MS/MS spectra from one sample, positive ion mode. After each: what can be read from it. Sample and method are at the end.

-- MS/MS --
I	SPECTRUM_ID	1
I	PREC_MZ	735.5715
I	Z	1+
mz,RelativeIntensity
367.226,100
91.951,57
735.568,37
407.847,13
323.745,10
Best ion formula, uncertain: C42H80NaO8+. RT = 19.4 min Energy setting: 27.5.

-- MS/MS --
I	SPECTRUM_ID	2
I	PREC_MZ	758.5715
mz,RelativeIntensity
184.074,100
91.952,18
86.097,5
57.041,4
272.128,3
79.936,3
Ion C42H81NO8P+, likely [M+H]+ of C42H80NO8P; structure open. Likely class: Glycerophospholipids. The spectrum may be mixed. RT = 19.4 min Energy setting: 27.5.
Assigned peaks: 86.097: C5H12N+; 184.074: C5H15NO4P+

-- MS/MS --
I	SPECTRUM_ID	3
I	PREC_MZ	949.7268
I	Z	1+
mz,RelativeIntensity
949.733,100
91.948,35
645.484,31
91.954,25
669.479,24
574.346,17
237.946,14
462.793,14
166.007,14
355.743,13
The ion is C61H98NaO6+. This scan alone may not settle the call. RT = 19.4 min Energy setting: 27.5.

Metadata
Source: Mus musculus
Mass spectrometer: Thermo Q Exactive Orbitrap
Medium: linoleic acid-enriched diet
Material: blood plasma
Treatment: dimethyl fumarate
Sample: diet: LA; sample source: Plasma
Study: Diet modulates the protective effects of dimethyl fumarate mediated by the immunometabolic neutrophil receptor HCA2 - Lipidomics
